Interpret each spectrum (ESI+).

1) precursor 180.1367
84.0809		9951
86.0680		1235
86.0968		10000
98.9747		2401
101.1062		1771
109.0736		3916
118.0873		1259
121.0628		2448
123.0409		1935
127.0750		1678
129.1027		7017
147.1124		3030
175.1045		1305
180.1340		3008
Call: Neutral losses: C3H9N to 121.0628. Low-mass fragments fit 118.0873 C5H12NO2+, 86.0968 C5H12N+, 84.0809 C5H10N+. Observed at 124 s.

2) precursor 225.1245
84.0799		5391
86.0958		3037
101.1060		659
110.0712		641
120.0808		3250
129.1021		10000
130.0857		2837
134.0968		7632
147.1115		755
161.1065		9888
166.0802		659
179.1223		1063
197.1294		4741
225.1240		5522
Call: C11H17N2O3+; most likely C11H16N2O3 as [M+H]+. No structure assigned. (p = 0.72). Observed at 121 s.
Peak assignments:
  m/z 84.0799 C5H10N+
  m/z 86.0958 C5H12N+
  m/z 120.0808 C8H10N+
  m/z 129.1021 C6H13N2O+ (loss of C5H4O2)
  m/z 130.0857 C6H12NO2+ (loss of C5H5NO)
  m/z 134.0968 C9H12N+ (loss of C2H5NO3)
  m/z 197.1294 C10H17N2O2+ (loss of CO)
  m/z 225.1240 C11H17N2O3+ (precursor)

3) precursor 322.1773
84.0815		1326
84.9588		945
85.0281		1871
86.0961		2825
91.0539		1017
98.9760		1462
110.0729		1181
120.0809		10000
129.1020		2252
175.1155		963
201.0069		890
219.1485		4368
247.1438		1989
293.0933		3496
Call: C16H24N3O4+; most likely C16H23N3O4 as [M+H]+. No structure assigned. (p = 0.85). Observed at 119 s.
Peak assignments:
  m/z 84.0815 C5H10N+
  m/z 85.0281 C4H5O2+
  m/z 86.0961 C5H12N+
  m/z 91.0539 C7H7+
  m/z 120.0809 C8H10N+
  m/z 129.1020 C6H13N2O+
  m/z 219.1485 C13H19N2O+
  m/z 247.1438 C14H19N2O2+ (loss of C2H5NO2)
Possible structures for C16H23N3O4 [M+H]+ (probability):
  Phe-Val-Gly, CC(C)C(NC(=O)C(N)Cc1ccccc1)C(=O)NCC(=O)O (20%)
  Phe-Gly-Val, CC(C)C(NC(=O)CNC(=O)C(N)Cc1ccccc1)C(=O)O (6%)
  Val-Phe-Gly, CC(C)C(N)C(=O)NC(Cc1ccccc1)C(=O)NCC(=O)O (3%)
  not listed (71%)

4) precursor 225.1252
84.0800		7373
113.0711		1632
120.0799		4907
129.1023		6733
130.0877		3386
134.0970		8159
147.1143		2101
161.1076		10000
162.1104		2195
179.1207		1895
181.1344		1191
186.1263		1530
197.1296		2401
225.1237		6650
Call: C11H17N2O3+; most likely C11H16N2O3 as [M+H]+. No structure assigned. Likely class: Carboxylic acids and derivatives. (p = 0.72). Observed at 122 s.
Peak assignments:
  m/z 84.0800 C5H10N+
  m/z 113.0711 C5H9N2O+
  m/z 129.1023 C6H13N2O+ (loss of C5H4O2)
  m/z 134.0970 C9H12N+ (loss of C2H5NO3)
  m/z 161.1076 C10H13N2+ (loss of CH2O2 + H2O)
  m/z 181.1344 C10H17N2O+ (loss of CO2)
  m/z 197.1296 C10H17N2O2+ (loss of CO)
  m/z 225.1237 C11H17N2O3+ (precursor)

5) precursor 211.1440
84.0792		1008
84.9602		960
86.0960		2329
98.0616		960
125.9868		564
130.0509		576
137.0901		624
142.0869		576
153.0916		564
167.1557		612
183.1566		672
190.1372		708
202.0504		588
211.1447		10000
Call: Tentative composition C11H19N2O2+. Observed at 119 s.

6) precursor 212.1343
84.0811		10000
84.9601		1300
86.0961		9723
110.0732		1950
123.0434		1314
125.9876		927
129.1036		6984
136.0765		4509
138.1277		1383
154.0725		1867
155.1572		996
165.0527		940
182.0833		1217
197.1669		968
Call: Low-mass fragments fit 138.1277 C9H16N+. Observed at 127 s.

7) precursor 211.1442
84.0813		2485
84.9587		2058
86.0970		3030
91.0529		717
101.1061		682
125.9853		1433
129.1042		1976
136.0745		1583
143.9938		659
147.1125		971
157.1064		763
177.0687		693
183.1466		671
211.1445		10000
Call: Tentative composition C11H19N2O2+. Observed at 120 s.

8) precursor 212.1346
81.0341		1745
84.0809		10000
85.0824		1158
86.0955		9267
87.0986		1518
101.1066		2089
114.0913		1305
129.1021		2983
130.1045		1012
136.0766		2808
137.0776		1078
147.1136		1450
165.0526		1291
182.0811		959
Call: Low-mass fragments fit 101.1066 C5H13N2+. Observed at 126 s.

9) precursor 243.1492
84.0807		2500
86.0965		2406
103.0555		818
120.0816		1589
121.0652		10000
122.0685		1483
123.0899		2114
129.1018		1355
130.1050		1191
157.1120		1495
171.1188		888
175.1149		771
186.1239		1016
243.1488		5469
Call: C15H19N2O+; most likely C15H18N2O as [M+H]+. No structure assigned. (p = 0.81). Observed at 122 s.
Peak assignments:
  m/z 84.0807 C5H10N+
  m/z 86.0965 C5H12N+
  m/z 120.0816 C8H10N+
  m/z 121.0652 C8H9O+
  m/z 129.1018 C6H13N2O+
  m/z 243.1488 C15H19N2O+ (precursor)

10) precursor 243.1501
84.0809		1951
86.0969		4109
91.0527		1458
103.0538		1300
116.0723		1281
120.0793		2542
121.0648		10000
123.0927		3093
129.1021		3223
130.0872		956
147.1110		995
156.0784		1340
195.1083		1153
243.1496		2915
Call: Tentative composition C15H19N2O+. (p = 0.84). Observed at 124 s.
Peak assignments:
  m/z 84.0809 C5H10N+
  m/z 86.0969 C5H12N+
  m/z 103.0538 C8H7+
  m/z 121.0648 C8H9O+
  m/z 123.0927 C7H11N2+
  m/z 129.1021 C6H13N2O+
  m/z 243.1496 C15H19N2O+ (precursor)

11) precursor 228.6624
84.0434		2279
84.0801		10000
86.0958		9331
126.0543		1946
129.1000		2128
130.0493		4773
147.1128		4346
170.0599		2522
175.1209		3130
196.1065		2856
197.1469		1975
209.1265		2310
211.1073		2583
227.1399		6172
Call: Unassigned. Observed at 122 s.

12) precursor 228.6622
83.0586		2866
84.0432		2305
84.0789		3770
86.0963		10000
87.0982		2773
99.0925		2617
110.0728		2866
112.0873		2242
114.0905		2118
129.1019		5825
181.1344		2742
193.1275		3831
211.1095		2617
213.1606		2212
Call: Unknown. Observed at 120 s.

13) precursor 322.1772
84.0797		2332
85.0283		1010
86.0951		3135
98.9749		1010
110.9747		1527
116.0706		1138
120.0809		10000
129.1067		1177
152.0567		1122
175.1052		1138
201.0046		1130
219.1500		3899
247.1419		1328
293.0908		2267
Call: C16H24N3O4+; most likely C16H23N3O4 as [M+H]+. No structure assigned. Observed at 119 s.

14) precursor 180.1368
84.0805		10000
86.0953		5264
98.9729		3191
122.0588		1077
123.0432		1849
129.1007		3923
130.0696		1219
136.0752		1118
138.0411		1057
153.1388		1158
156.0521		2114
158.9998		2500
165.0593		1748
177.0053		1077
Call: Low-mass fragments fit 84.0805 C5H10N+. Observed at 124 s.

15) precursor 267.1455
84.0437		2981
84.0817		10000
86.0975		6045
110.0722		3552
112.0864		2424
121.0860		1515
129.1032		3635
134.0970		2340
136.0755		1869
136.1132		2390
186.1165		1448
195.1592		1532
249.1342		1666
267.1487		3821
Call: Tentative composition C12H19N4O3+. A better scan would help confirm this. (p = 0.75). Observed at 124 s.
Peak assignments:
  m/z 84.0437 C4H6NO+
  m/z 84.0817 C5H10N+
  m/z 86.0975 C5H12N+
  m/z 110.0722 C5H8N3+
  m/z 112.0864 C5H10N3+
  m/z 121.0860 C5H13O3+
  m/z 129.1032 C6H13N2O+
  m/z 134.0970 C9H12N+
  m/z 136.0755 C8H10NO+
  m/z 136.1132 C9H14N+
  m/z 249.1342 C12H17N4O2+ (loss of H2O)
  m/z 267.1487 C12H19N4O3+ (precursor)

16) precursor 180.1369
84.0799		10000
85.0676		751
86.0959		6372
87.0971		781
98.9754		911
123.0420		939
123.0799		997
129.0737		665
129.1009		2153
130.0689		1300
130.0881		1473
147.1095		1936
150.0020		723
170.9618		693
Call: Low-mass fragments fit 86.0959 C5H12N+. Observed at 125 s.

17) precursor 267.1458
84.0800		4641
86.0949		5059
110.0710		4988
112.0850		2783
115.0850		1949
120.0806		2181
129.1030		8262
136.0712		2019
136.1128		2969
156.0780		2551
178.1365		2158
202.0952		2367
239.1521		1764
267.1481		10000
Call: Low-mass fragments fit 136.1128 C9H14N+, 129.1030 C6H13N2O+, 120.0806 C8H10N+, 110.0710 C5H8N3+, 84.0800 C5H10N+. Observed at 123 s.

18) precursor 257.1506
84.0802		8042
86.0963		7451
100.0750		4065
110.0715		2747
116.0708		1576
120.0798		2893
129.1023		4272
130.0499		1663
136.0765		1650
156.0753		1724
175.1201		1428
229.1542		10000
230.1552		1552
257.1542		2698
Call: Tentative composition C12H21N2O4+. A better scan would help confirm this. (p = 0.82). Observed at 127 s.
Peak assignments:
  m/z 84.0802 C5H10N+
  m/z 86.0963 C5H12N+
  m/z 100.0750 C5H10NO+
  m/z 116.0708 C5H10NO2+
  m/z 129.1023 C6H13N2O+
  m/z 130.0499 C5H8NO3+
  m/z 136.0765 C8H10NO+
  m/z 229.1542 C11H21N2O3+ (loss of CO)

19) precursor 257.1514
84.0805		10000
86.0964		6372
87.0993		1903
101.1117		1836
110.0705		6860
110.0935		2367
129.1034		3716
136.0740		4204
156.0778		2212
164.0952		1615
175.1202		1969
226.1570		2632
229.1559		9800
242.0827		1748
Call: Tentative composition C12H21N2O4+. A better scan would help confirm this. Observed at 125 s.

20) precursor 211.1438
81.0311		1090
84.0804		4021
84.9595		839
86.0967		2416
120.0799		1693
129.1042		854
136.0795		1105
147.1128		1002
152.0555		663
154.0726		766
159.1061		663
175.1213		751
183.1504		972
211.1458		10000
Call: Tentative composition C11H19N2O2+. Observed at 125 s.

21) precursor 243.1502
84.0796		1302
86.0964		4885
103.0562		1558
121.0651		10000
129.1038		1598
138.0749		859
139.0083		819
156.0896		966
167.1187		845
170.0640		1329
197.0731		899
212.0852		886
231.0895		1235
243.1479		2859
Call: Tentative composition C15H19N2O+. (p = 0.81). Observed at 121 s.
Peak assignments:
  m/z 86.0964 C5H12N+
  m/z 121.0651 C8H9O+
  m/z 167.1187 C9H15N2O+ (loss of C6H4)
  m/z 243.1479 C15H19N2O+ (precursor)

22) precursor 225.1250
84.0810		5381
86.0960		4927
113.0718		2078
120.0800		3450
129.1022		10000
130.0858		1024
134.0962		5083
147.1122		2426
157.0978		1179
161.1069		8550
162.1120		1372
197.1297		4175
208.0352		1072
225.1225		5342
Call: C11H17N2O3+; most likely C11H16N2O3 as [M+H]+. No structure assigned. Likely class: Carboxylic acids and derivatives. (p = 0.72). Observed at 120 s.
Peak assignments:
  m/z 84.0810 C5H10N+
  m/z 86.0960 C5H12N+
  m/z 113.0718 C5H9N2O+
  m/z 120.0800 C8H10N+
  m/z 129.1022 C6H13N2O+ (loss of C5H4O2)
  m/z 130.0858 C6H12NO2+ (loss of C5H5NO)
  m/z 134.0962 C9H12N+ (loss of C2H5NO3)
  m/z 157.0978 C7H13N2O2+ (loss of C4H4O)
  m/z 161.1069 C10H13N2+ (loss of CH2O2 + H2O)
  m/z 197.1297 C10H17N2O2+ (loss of CO)
  m/z 225.1225 C11H17N2O3+ (precursor)

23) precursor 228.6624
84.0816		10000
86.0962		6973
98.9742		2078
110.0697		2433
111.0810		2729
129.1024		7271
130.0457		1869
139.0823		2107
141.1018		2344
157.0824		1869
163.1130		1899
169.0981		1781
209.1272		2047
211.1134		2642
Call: Unknown. Observed at 119 s.

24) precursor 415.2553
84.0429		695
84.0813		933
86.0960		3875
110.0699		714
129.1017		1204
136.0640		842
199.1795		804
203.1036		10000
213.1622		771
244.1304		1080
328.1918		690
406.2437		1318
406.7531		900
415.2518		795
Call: Tentative composition C19H35N4O6+. A better scan would help confirm this. (p = 0.80). Observed at 124 s.
Peak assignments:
  m/z 84.0813 C5H10N+
  m/z 86.0960 C5H12N+
  m/z 129.1017 C6H13N2O+
  m/z 203.1036 C8H15N2O4+
  m/z 244.1304 C10H18N3O4+
  m/z 415.2518 C19H35N4O6+ (precursor)

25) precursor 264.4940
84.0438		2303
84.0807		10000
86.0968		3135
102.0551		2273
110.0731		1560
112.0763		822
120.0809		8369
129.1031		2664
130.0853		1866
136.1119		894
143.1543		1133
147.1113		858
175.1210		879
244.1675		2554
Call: Unassigned. Observed at 128 s.

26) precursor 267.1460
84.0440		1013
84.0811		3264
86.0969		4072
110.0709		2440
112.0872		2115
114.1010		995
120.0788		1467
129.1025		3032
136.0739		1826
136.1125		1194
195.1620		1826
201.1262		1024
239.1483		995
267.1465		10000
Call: Tentative composition C12H19N4O3+. A better scan would help confirm this. (p = 0.75). Observed at 125 s.
Peak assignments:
  m/z 84.0440 C4H6NO+
  m/z 84.0811 C5H10N+
  m/z 86.0969 C5H12N+
  m/z 110.0709 C5H8N3+
  m/z 112.0872 C5H10N3+
  m/z 129.1025 C6H13N2O+
  m/z 136.0739 C6H8N4+•
  m/z 136.1125 C9H14N+
  m/z 195.1620 C10H19N4+ (loss of C2O3)
  m/z 267.1465 C12H19N4O3+ (precursor)

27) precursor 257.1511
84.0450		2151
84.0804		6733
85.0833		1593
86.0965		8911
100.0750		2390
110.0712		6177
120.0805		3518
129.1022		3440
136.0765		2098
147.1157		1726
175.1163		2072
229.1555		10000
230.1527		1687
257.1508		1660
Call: Tentative composition C12H21N2O4+. A better scan would help confirm this. (p = 0.82). Observed at 126 s.
Peak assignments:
  m/z 84.0450 C4H6NO+
  m/z 84.0804 C5H10N+
  m/z 86.0965 C5H12N+
  m/z 100.0750 C5H10NO+
  m/z 120.0805 C8H10N+
  m/z 129.1022 C6H13N2O+
  m/z 136.0765 C8H10NO+
  m/z 229.1555 C11H21N2O3+ (loss of CO)
  m/z 257.1508 C12H21N2O4+ (precursor)

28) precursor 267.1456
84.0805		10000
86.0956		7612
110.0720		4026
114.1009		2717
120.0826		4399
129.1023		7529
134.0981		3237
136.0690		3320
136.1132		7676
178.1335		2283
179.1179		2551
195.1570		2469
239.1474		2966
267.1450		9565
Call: Tentative composition C12H19N4O3+. (p = 0.76). Observed at 124 s.
Peak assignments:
  m/z 84.0805 C5H10N+
  m/z 86.0956 C5H12N+
  m/z 110.0720 C5H8N3+
  m/z 129.1023 C6H13N2O+
  m/z 136.1132 C9H14N+
  m/z 178.1335 C10H16N3+ (loss of C2H3NO3)
  m/z 179.1179 C10H15N2O+ (loss of C2H4N2O2)
  m/z 267.1450 C12H19N4O3+ (precursor)

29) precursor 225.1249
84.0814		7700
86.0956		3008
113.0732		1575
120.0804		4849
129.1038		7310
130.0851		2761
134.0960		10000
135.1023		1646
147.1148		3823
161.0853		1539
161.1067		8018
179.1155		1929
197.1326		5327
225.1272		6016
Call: Tentative formulas, best first: C11H17N2O3+ (score 0.43, explains 41%). Low-mass fragments fit 134.0960 C9H12N+, 120.0804 C8H10N+, 86.0956 C5H12N+, 84.0814 C5H10N+. Observed at 119 s.

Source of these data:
Species: Eggerthella lenta
MS platform: maXis
Preparation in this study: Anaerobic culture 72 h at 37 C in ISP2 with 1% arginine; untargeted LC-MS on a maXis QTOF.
Time: 72 h
Strain: AB12n2
Medium: ISP2 with 1% arginine
Setting: anaerobic, 37 C
Method: maXis
Title: UCSF E lenta cultures of 30 isolates
